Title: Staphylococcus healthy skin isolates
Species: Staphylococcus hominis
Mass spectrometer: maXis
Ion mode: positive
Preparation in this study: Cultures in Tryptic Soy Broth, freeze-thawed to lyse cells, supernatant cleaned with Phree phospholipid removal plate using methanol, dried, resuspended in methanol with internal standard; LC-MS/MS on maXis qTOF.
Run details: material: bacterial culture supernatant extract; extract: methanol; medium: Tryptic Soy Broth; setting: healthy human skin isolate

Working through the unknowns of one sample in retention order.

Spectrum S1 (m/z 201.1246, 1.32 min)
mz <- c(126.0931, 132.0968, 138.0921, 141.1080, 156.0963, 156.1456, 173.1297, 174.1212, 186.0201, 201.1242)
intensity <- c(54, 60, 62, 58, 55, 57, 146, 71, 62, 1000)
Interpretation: The ion is C9H17N2O3+. This scan alone may not settle the call.

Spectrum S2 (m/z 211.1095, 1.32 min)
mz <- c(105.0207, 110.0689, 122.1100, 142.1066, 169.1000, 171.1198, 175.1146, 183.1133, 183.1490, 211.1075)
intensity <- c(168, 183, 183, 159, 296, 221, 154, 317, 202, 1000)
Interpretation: Best ion formula, uncertain: C10H15N2O3+. This scan alone may not settle the call.

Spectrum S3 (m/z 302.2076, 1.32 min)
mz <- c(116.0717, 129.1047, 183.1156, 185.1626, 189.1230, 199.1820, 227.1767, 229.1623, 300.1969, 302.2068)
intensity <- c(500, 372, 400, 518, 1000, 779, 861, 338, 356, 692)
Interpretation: Precursor loses C2H5NO2 to 227.1767. Fragments with one fitting formula: 116.0717 C5H10NO2+.

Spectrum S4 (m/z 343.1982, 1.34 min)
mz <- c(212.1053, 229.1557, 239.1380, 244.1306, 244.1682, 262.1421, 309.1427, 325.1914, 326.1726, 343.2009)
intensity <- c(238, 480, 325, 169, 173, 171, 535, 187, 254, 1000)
assignment <- c(NA, "C11H21N2O3+", "C12H19N2O3+", "C10H18N3O4+", NA, NA, NA, NA, "C15H24N3O5+", "precursor")
Interpretation: Best ion formula, uncertain: C15H27N4O5+. This scan alone may not settle the call. Confidence 0.70.

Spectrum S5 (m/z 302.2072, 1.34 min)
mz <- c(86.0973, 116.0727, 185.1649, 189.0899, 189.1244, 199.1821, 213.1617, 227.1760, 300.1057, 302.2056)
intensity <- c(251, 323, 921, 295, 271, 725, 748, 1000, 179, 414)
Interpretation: Ranked ion formulas (unconfirmed): C14H28N3O4+ (60% of fragment height). Precursor loses C2H5NO2 to 227.1760. Fragments with one fitting formula: 86.0973 C5H12N+.

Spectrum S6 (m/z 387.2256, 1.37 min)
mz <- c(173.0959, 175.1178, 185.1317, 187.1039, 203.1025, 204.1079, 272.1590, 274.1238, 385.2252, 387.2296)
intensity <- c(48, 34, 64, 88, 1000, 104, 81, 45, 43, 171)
assignment <- c("C12H13O+", NA, "C14H17+", NA, "C8H15N2O4+", NA, "C12H22N3O4+", NA, NA, NA)
Interpretation: Likely formula C17H30N4O6 ([M+H]+, ion C17H31N4O6+). This scan alone may not settle the call. Confidence 0.79.

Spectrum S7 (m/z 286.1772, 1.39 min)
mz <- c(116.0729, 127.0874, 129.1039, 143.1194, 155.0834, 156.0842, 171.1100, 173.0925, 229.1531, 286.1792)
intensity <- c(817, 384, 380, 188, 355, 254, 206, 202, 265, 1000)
assignment <- c(NA, "C6H11N2O+", "C6H13N2O+", "C7H15N2O+", "C12H11+", NA, NA, "C7H13N2O3+", "C11H21N2O3+", NA)
Interpretation: Likely formula C13H23N3O4 ([M+H]+, ion C13H24N3O4+). This scan alone may not settle the call. Confidence 0.76.
Possible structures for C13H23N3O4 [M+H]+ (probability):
Gly-Pro-Ile, CCC(C)C(NC(=O)C1CCCN1C(=O)CN)C(=O)O 12%
Gly-Pro-Leu, CC(C)CC(NC(=O)C1CCCN1C(=O)CN)C(=O)O 8%
CC(C)CC1NC(=O)C(CCN)NC(=O)C(C)OC1=O (in silico) 4%
other 76%

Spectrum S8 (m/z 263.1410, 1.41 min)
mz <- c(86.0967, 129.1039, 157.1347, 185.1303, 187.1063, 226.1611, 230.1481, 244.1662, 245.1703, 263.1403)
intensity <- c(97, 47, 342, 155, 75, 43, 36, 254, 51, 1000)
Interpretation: Fragments with one fitting formula: 129.1039 C6H13N2O+, 86.0967 C5H12N+.

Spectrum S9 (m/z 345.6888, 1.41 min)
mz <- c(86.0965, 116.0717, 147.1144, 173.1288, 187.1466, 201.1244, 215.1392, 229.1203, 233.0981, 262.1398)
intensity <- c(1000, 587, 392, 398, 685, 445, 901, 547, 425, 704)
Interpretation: Fragments with one fitting formula: 116.0717 C5H10NO2+, 86.0965 C5H12N+.

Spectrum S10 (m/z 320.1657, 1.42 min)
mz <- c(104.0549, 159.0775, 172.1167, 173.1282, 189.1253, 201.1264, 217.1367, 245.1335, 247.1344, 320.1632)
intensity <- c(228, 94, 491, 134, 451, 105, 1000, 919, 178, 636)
assignment <- c(NA, "C6H11N2O3+", "C9H18NS+", "C8H17N2O2+", NA, NA, "C10H21N2OS+", "C11H21N2O2S+", "C12H23O3S+", "precursor")
Interpretation: Likely formula C13H25N3O4S ([M+H]+, ion C13H26N3O4S+). This scan alone may not settle the call. Confidence 0.78.
Possible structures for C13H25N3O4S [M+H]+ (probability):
Met-Leu-Gly, CSCCC(N)C(=O)NC(CC(C)C)C(=O)NCC(=O)O 8%
Met-Ile-Gly, CCC(C)C(NC(=O)C(N)CCSC)C(=O)NCC(=O)O 8%
other 84%

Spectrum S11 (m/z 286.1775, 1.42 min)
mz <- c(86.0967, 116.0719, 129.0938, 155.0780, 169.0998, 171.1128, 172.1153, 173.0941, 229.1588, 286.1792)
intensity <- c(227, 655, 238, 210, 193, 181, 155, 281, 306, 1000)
assignment <- c("C5H12N+", "C5H10NO2+", NA, NA, NA, "C8H15N2O2+", NA, NA, NA, NA)
Interpretation: Best ion formula, uncertain: C13H24N3O4+. Confidence 0.58.
Possible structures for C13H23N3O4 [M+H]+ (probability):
CC(C)CC(N)C(=O)NCC(=O)N1CCCC1C(=O)O 38%
Ile-Gly-Pro, CCC(C)C(N)C(=O)NCC(=O)N1CCCC1C(=O)O 5%
other 57%

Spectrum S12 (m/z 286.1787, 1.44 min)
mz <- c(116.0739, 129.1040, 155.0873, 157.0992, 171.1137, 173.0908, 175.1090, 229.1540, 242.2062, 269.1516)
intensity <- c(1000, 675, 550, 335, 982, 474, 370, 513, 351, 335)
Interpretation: The ion is C13H24N3O4+. This scan alone may not settle the call.

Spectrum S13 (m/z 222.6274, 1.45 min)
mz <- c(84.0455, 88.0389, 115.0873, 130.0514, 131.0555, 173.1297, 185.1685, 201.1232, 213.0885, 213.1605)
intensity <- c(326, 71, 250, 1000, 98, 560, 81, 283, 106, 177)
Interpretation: Not annotated.

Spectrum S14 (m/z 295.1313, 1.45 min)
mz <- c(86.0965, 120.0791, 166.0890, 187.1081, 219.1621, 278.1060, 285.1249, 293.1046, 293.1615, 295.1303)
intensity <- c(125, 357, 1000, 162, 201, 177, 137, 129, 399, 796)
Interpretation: The ion is C14H19N2O5+. This scan alone may not settle the call.

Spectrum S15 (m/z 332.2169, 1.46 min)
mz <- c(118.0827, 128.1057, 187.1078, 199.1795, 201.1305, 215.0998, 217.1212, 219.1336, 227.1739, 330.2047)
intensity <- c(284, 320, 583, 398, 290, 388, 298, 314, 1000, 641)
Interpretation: Ranked ion formulas (unconfirmed): C15H30N3O5+ (69% of fragment height).

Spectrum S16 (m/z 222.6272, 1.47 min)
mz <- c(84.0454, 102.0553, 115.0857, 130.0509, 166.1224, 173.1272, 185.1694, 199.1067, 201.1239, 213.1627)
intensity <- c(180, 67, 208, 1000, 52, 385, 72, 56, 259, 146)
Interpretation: Not annotated.

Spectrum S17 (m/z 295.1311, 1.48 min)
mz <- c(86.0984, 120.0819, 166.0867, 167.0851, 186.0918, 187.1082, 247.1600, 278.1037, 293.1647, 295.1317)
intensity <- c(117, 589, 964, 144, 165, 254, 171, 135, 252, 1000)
assignment <- c(NA, "C8H10N+", "C9H12NO2+", "C13H11+", "C12H12NO+", "C8H15N2O3+", NA, "C14H16NO5+", NA, "precursor")
Interpretation: Tentatively Glutamylphenylalanine, NC(CCC(=O)NC(Cc1ccccc1)C(=O)O)C(=O)O (C14H18N2O5, [M+H]+). Likely class: Carboxylic acids and derivatives. This scan alone may not settle the call. Confidence 0.53.
Possible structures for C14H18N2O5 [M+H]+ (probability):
Glutamylphenylalanine, NC(CCC(=O)NC(Cc1ccccc1)C(=O)O)C(=O)O 53%
4-amino-4-[(1-carboxy-2-phenylethyl)carbamoyl]butanoic acid, NC(CCC(=O)O)C(=O)NC(Cc1ccccc1)C(=O)O 3%
other 44%

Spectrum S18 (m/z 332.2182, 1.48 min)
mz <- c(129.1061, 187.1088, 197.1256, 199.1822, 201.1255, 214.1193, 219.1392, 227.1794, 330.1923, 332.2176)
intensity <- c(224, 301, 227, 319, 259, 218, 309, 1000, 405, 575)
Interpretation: Not annotated.

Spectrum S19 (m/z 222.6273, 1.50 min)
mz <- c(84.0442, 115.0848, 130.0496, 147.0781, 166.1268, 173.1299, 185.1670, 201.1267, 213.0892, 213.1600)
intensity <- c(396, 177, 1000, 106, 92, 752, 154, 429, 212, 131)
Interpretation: No confident match or formula.

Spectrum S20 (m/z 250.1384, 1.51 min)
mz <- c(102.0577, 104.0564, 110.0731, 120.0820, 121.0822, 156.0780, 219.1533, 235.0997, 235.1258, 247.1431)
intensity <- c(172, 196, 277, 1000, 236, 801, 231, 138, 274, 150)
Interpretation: Ranked ion formulas (unconfirmed): C9H20N3O5+ (58% of fragment height).

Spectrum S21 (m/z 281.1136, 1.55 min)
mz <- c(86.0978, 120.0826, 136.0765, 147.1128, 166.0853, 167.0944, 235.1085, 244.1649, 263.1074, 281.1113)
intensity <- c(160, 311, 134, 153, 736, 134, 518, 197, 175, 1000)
assignment <- c("C5H12N+", NA, "C8H10NO+", NA, "C9H12NO2+", NA, "C12H15N2O3+", NA, NA, "precursor")
Interpretation: Tentatively Asp-Phe, NC(CC(=O)O)C(=O)NC(Cc1ccccc1)C(=O)O or a related isomer (C13H16N2O5, [M+H]+). Likely class: Carboxylic acids and derivatives. Confidence 0.58.
Possible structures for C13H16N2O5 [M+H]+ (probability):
Asp-Phe, NC(CC(=O)O)C(=O)NC(Cc1ccccc1)C(=O)O 58%
beta-aspartyl-phenylalanine, NC(CC(=O)NC(Cc1ccccc1)C(=O)O)C(=O)O 4%
other 38%

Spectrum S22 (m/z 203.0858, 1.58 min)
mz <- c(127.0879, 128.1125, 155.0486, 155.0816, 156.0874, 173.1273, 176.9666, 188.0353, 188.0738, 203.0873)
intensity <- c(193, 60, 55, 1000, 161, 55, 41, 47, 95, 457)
assignment <- c("C6H11N2O+", NA, NA, "C7H11N2O2+", NA, NA, NA, NA, NA, NA)
Interpretation: Likely formula C8H14N2O2S ([M+H]+, ion C8H15N2O2S+). Confidence 0.78.
Possible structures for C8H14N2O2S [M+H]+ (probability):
3-methyl-6-(2-methylsulfanylethyl)piperazine-2,5-dione, CSCCC1NC(=O)C(C)NC1=O (in silico) 16%
other 84%

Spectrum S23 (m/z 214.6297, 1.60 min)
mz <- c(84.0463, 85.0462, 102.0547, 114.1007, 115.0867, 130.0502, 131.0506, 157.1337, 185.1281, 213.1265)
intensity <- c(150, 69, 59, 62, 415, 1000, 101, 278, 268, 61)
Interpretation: Unassigned.

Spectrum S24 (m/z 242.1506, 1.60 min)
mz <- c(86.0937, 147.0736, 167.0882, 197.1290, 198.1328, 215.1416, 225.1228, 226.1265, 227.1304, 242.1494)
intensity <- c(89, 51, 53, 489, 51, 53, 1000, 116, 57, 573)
assignment <- c(NA, NA, NA, "C10H17N2O2+", NA, NA, "C11H17N2O3+", NA, NA, "precursor")
Interpretation: Tentatively CC(C)CC1NC(=O)C(CCC(N)=O)NC1=O or a related isomer (C11H19N3O3, [M+H]+). Likely class: Carboxylic acids and derivatives. Confidence 0.70.
Possible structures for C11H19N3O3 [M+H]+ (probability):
CC(C)CC1NC(=O)C(CCC(N)=O)NC1=O 70%
other 30%

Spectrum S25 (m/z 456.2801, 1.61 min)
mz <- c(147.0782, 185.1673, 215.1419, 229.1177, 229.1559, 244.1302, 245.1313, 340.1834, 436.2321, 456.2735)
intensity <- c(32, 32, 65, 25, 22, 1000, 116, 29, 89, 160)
assignment <- c(NA, NA, "C15H19O+", NA, NA, NA, NA, NA, NA, NA)
Interpretation: Likely formula C21H37N5O6 ([M+H]+, ion C21H38N5O6+). Confidence 0.73.
Possible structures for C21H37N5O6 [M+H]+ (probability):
CCC(C)C(N)C(=O)NC(C(=O)N1CCCC1C(=O)NC(CCC(N)=O)C(=O)O)C(C)C (in silico) 6%
CC(C)CC(N)C(=O)NC(C(=O)N1CCCC1C(=O)NC(CCC(N)=O)C(=O)O)C(C)C (in silico) 4%
other 90%

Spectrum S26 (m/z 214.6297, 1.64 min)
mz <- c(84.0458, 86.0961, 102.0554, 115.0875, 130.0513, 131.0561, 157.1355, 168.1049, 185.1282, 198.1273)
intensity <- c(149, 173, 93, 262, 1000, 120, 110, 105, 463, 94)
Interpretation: No confident match or formula.

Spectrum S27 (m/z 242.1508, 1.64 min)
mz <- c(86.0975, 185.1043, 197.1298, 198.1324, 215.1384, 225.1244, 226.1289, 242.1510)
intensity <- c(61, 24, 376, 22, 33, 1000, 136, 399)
assignment <- c("C5H12N+", NA, "C10H17N2O2+", NA, NA, "C11H17N2O3+", NA, "precursor")
Interpretation: [M+H]+ of C11H19N3O3; probably CC(C)CC1NC(=O)C(CCC(N)=O)NC1=O or a near isomer. Confidence 0.71.
Possible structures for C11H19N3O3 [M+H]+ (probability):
CC(C)CC1NC(=O)C(CCC(N)=O)NC1=O 71%
other 29%

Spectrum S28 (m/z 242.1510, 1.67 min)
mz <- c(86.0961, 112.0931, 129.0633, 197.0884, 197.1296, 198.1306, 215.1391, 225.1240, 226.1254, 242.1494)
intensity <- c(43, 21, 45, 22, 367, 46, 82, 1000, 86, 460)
assignment <- c("C5H12N+", NA, NA, NA, "C10H17N2O2+", NA, "C10H19N2O3+", "C11H17N2O3+", NA, "precursor")
Interpretation: Best ion formula, uncertain: C11H20N3O3+. This scan alone may not settle the call. Confidence 0.78.

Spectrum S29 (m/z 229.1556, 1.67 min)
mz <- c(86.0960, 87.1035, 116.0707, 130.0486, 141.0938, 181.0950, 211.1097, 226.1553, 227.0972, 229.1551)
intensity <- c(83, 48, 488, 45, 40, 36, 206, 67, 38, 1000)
assignment <- c("C5H12N+", NA, "C5H10NO2+", "C5H8NO3+", NA, "C9H13N2O2+", NA, NA, NA, "precursor")
Interpretation: Likely formula C11H20N2O3 ([M+H]+, ion C11H21N2O3+). This scan alone may not settle the call. Confidence 0.76.

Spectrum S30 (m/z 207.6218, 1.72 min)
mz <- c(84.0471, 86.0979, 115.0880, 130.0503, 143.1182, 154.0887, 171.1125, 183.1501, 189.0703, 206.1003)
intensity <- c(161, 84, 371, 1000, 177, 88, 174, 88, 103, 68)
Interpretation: Not annotated.

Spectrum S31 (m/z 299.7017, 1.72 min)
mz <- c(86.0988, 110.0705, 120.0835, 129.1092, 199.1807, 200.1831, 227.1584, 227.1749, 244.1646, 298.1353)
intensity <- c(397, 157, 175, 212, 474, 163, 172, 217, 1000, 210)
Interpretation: Unassigned.

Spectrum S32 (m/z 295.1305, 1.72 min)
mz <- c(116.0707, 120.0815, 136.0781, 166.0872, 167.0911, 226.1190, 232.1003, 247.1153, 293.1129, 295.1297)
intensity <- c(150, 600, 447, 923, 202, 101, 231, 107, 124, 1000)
assignment <- c("C5H10NO2+", "C8H10N+", NA, "C9H12NO2+", NA, NA, NA, NA, NA, "precursor")
Interpretation: Tentatively Glutamylphenylalanine, NC(CCC(=O)NC(Cc1ccccc1)C(=O)O)C(=O)O (C14H18N2O5, [M+H]+). Likely class: Carboxylic acids and derivatives. Confidence 0.58.
Possible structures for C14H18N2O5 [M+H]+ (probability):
Glutamylphenylalanine, NC(CCC(=O)NC(Cc1ccccc1)C(=O)O)C(=O)O 58%
other 42%

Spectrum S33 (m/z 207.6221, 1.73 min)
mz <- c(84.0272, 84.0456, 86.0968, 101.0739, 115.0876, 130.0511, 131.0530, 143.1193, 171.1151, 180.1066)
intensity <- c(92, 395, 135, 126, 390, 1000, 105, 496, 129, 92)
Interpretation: Not annotated.

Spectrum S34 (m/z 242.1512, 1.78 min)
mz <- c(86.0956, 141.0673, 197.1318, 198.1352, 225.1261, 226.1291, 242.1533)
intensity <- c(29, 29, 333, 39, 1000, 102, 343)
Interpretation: Ranked ion formulas (unconfirmed): C16H20NO+ (62% of fragment height). If right, neutral C16H19NO, [M+H]+. Assuming C16H20NO+: fragment formulas: 225.1261 C16H17O+, 197.1318 C15H17+. Precursor loses NH3 to 225.1261, CH3NO to 197.1318.
